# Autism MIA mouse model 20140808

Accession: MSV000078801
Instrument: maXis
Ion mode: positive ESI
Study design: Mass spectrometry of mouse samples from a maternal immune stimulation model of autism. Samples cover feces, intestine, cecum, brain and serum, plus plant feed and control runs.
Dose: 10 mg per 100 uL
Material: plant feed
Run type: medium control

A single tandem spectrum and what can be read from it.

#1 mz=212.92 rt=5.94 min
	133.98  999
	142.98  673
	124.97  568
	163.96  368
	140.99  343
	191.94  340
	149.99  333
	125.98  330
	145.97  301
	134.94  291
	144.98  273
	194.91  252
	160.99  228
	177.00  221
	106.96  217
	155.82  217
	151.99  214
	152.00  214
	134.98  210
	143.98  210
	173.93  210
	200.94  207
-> Reads as inorganic or metal-containing ion. Estimated probability 0.65.
